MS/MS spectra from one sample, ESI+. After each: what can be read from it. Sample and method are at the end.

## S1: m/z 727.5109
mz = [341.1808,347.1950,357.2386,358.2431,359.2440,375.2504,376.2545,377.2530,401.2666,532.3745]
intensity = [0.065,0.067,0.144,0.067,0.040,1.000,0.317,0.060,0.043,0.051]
ann = ["C15H25N4O5+","","","","","","","","","C30H50N3O5+"]
Identity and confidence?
Ion formula probably C40H67N6O6+. RT = 7.4 min

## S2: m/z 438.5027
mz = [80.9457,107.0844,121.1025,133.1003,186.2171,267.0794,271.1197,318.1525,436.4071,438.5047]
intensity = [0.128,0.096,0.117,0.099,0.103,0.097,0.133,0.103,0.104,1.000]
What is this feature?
Ion formula probably C30H64N+. RT = 8.8 min

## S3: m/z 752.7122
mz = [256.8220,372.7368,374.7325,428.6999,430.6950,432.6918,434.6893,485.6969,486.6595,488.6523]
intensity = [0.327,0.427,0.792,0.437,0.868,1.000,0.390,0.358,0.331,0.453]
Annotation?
Ion formula probably C47H94NO5+. Much of the strong signal is not assigned to this ion. RT = 10.2 min

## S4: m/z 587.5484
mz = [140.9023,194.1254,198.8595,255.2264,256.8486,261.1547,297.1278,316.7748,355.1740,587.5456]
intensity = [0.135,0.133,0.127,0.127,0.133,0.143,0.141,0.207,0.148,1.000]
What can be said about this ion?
Ion formula probably C36H72N2NaO2+. Another ion of the same compound would help confirm this. Much of the strong signal is not assigned to this ion. RT = 10.5 min

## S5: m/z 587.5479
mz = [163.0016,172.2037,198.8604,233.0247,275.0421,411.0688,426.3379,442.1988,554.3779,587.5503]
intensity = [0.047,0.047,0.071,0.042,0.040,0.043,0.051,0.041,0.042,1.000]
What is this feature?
The ion is C36H72N2NaO2+. Another ion of the same compound would help confirm this. RT = 10.6 min

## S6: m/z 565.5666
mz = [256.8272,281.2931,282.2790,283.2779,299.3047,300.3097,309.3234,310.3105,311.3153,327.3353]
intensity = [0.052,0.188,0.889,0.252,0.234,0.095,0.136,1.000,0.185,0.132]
ann = ["","","C18H36NO+","","C18H39N2O+","","","C20H40NO+","","C20H43N2O+"]
Annotation?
[M+H]+ of C36H72N2O2; a weak lead is N-[2-(hexadecanoylamino)ethyl]octadecanamide, CCCCCCCCCCCCCCCCCC(=O)NCCNC(=O)CCCCCCCCCCCCCCC or something close to it. This scan alone may not settle the call. RT = 10.6 min.
Ranked candidates for C36H72N2O2 [M+H]+: N-[2-(hexadecanoylamino)ethyl]octadecanamide, CCCCCCCCCCCCCCCCCC(=O)NCCNC(=O)CCCCCCCCCCCCCCC 0.69 | none of these 0.31

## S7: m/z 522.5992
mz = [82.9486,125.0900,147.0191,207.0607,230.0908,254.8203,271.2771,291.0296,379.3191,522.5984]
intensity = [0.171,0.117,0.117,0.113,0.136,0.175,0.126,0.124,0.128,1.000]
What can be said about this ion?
Ion formula probably C36H76N+. This scan alone may not settle the call. Much of the strong signal is not assigned to this ion. RT = 10.7 min

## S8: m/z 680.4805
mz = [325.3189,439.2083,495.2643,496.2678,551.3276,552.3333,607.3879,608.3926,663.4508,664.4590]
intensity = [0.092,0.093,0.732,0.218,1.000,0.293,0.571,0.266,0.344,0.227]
ann = ["","","C30H40O4P+","","C34H48O4P+","","C38H56O4P+ (loss of C4H11N)","","C42H64O4P+ (loss of NH3)","C42H65O4P+•"]
Which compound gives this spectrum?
[M+NH4]+ of C42H63O4P, probably Tris(2,4-di-tert-butylphenyl)phosphate, CC(C)(C)c1ccc(OP(=O)(Oc2ccc(C(C)(C)C)cc2C(C)(C)C)Oc2ccc(C(C)(C)C)cc2C(C)(C)C)c(C(C)(C)C)c1. Class: Organic phosphoric acids and derivatives. This scan alone may not settle the call. RT = 11.1 min.
Ranked candidates for C42H63O4P [M+NH4]+: Tris(2,4-di-tert-butylphenyl)phosphate, CC(C)(C)c1ccc(OP(=O)(Oc2ccc(C(C)(C)C)cc2C(C)(C)C)Oc2ccc(C(C)(C)C)cc2C(C)(C)C)c(C(C)(C)C)c1 0.75 | none of these 0.25

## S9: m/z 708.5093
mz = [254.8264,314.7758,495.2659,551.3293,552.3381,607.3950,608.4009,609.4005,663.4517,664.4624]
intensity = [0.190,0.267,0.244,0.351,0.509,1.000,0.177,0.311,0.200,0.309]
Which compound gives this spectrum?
Precursor loses C2H7N to 663.4517. RT = 11.1 min

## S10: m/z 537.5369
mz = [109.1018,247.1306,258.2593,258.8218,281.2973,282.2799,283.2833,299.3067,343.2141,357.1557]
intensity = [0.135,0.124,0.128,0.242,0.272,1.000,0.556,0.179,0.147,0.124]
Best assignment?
Ion formula probably C34H69N2O2+. This scan alone may not settle the call. Much of the strong signal is not assigned to this ion. RT = 12.2 min

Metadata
Organism listed for the study: Porites
Instrument: maXis
Sample: method: maXis QTOF
Study: Coral Interface Metabolomics
Tags: Coral
